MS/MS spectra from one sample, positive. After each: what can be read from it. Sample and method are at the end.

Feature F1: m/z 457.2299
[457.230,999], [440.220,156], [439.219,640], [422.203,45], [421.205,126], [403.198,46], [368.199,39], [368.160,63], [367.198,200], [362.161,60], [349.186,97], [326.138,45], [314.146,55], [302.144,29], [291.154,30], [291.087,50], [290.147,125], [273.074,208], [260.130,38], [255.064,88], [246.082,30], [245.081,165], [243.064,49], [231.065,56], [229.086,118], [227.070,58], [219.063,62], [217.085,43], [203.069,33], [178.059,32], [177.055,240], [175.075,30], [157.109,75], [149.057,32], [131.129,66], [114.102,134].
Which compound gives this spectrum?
Neutral losses: H2O to 439.219. Fragments with one fitting formula: 131.129 C5H15N4+. Tentative formulas, best first: C21H29N8O4+ (94% of fragment height); C25H33N2O6+ (84% of fragment height). RT 0.4 min.

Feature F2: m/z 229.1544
[229.154,583] C11H21N2O3+ precursor, [170.083,30], [143.088,53], [142.085,999] C7H12NO2+ (C4H9NO lost), [124.075,59] C7H10NO+, [114.092,43], [114.055,113] C5H8NO2+, [96.080,65] C6H10N+, [70.066,115] C4H8N+.
What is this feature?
Tentatively Tmap, CC(C(=O)N1CCCC1C(=O)[O-])[N+](C)(C)C (C11H21N2O3, [M]+). RT 0.4 min.
Chance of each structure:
- Tmap, CC(C(=O)N1CCCC1C(=O)[O-])[N+](C)(C)C as [M]+, p=0.69
- C[N+](C)(C)CCC(=O)N1CCCC1C(=O)O as [M]+ (in silico), p=0.03
- something else, p=0.28

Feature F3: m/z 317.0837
[317.084,78] C11H18NaO9+ precursor, [195.064,260] C10H11O4+, [154.057,79], [153.055,999] C8H9O3+, [125.059,177] C7H9O2+, [93.037,49].
Best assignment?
C11H18NaO9+; most likely C11H18O9 as [M+Na]+. No structure assigned. Another ion of the same compound would help confirm this. RT 0.6 min.

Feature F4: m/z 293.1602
[234.112,38], [165.043,36], [164.043,140], [163.038,999] C9H7O3+, [145.030,106], [135.042,129] C6H5N3O+•, [131.133,36], [117.033,93] C8H5O+, [114.103,97] C5H12N3+.
Which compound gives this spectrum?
Tentatively Caffeoylagmatine, NC(N)=NCCCCNC(=O)C=Cc1ccc(O)c(O)c1 or a related isomer (C14H20N4O3, [M+H]+). RT 0.9 min.
Chance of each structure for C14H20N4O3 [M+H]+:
- Caffeoylagmatine, NC(N)=NCCCCNC(=O)C=Cc1ccc(O)c(O)c1, p=0.33
- NCCCCN=C(N)NC(=O)C=Cc1ccc(O)c(O)c1, p=0.04
- something else, p=0.63

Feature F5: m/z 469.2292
[469.229,629] C21H33N4O8+ precursor, [308.180,90], [307.175,402] C15H23N4O3+, [290.149,98] C15H20N3O3+, [248.129,47] C14H18NO3+, [178.058,96], [177.054,999] C10H9O3+, [145.028,79] C9H5O2+, [131.129,52] C5H15N4+, [114.102,57] C5H12N3+.
Annotation?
C21H33N4O8+; most likely C21H32N4O8 as [M+H]+. No structure assigned. RT 1.0 min.

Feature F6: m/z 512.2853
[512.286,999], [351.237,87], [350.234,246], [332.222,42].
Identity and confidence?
C26H42NO9+; most likely C26H41NO9 as [M+H]+. No structure assigned. RT 1.7 min.

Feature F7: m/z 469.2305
[469.229,668] C21H33N4O8+ precursor, [308.177,73], [307.176,395] C15H23N4O3+, [291.139,47], [290.149,79] C15H20N3O3+, [248.125,87], [178.058,152], [177.054,999] C10H9O3+, [145.027,132] C9H5O2+, [131.129,66] C5H15N4+, [114.103,36].
Identity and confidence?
C21H33N4O8+; most likely C21H32N4O8 as [M+H]+. No structure assigned. RT 1.9 min.

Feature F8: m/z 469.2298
[469.230,454] C21H33N4O8+ precursor, [308.179,50], [307.176,301] C15H23N4O3+, [290.149,70] C15H20N3O3+, [248.127,59] C14H18NO3+, [178.057,119], [177.054,999] C10H9O3+, [145.028,99] C9H5O2+, [131.129,33], [114.102,51] C5H12N3+.
What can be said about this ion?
C21H33N4O8+; most likely C21H32N4O8 as [M+H]+. No structure assigned. RT 1.9 min.

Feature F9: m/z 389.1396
[389.140,999] C15H26NaO10+ precursor, [329.111,64], [327.142,132] C14H24NaO7+ (CH2O3 lost), [245.099,44] C9H18NaO6+, [215.055,44] C9H11O6+, [201.006,49], [193.086,53] C11H13O3+, [189.007,35], [185.043,44] C8H9O5+, [169.045,41] C6H10NaO4+, [161.059,249] C10H9O2+, [133.065,119] C9H9O+, [127.038,174] C6H7O3+, [97.028,42] C5H5O2+.
What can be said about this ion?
C15H26NaO10+; most likely C15H26O10 as [M+Na]+. No structure assigned. This scan alone may not settle the call. RT 2.6 min.
Chance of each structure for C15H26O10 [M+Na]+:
- CC(C)OC1OC(COC(=O)CC(C)(O)CC(=O)O)C(O)C(O)C1O, p=0.34
- CC(C)OC1OC(CO)C(OC(=O)CC(C)(O)CC(=O)O)C(O)C1O, p=0.09
- something else, p=0.57

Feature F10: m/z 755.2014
[450.109,60], [449.108,490] C21H21O11+, [288.057,142], [287.054,999] C15H11O6+, [273.076,124] C15H13O5+.
Annotation?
Likely CC(O)(CC(=O)O)CC(=O)OCC1OC(Oc2c(-c3ccc(O)cc3)oc3cc(OC4OC(CO)C(O)C(O)C4O)cc(O)c3c2=O)C(O)C(O)C1O or a close isomer (C33H38O20, [M+H]+). RT 3.5 min.

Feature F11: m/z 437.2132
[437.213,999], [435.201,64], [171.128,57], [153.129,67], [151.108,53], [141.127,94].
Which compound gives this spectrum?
The ion is C21H34NaO8+. Another ion of the same compound would help confirm this. RT 3.6 min.

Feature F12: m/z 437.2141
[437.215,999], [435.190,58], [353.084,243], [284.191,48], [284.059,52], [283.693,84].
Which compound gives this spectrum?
The ion is C21H34NaO8+. Another ion of the same compound would help confirm this. RT 3.7 min.

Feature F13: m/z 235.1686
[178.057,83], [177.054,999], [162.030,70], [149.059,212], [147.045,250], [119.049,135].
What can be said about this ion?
Ion formula probably C15H23O2+. Some main peaks are unassigned, so the spectrum may be mixed. RT 3.8 min.

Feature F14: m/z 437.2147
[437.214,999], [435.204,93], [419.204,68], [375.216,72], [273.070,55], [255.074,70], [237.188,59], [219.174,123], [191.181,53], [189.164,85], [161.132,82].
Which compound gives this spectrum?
The ion is C21H34NaO8+. Another ion of the same compound would help confirm this. RT 3.8 min.

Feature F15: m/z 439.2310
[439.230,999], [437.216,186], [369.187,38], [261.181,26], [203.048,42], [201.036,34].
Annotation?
Ion formula probably C21H36NaO8+. This scan alone may not settle the call. RT 4.2 min.

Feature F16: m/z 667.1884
[381.099,34], [351.085,38], [315.086,56] C17H15O6+, [287.055,78] C15H11O6+, [285.076,67] C16H13O5+, [274.079,191], [273.076,999] C15H13O5+, [271.061,77] C15H11O5+, [261.040,46] C13H9O6+, [195.029,68], [153.018,141] C7H5O4+.
What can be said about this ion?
Tentatively 6''-O-Malonylnaringin, CC1OC(OC2C(Oc3cc(O)c4c(c3)OC(c3ccc(O)cc3)CC4=O)OC(COC(=O)CC(=O)O)C(O)C2O)C(O)C(O)C1O or a related isomer (C30H34O17, [M+H]+). RT 4.2 min.
Chance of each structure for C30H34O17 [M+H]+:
- 6''-O-Malonylnaringin, CC1OC(OC2C(Oc3cc(O)c4c(c3)OC(c3ccc(O)cc3)CC4=O)OC(COC(=O)CC(=O)O)C(O)C2O)C(O)C(O)C1O, p=0.34
- something else, p=0.66

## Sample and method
Source given for the study: food metagenome
Acquired on: maXis
Extract: ethanol-water
Method: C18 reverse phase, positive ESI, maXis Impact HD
Material: food
Data set: GFOP - Food - Plate1-26;28
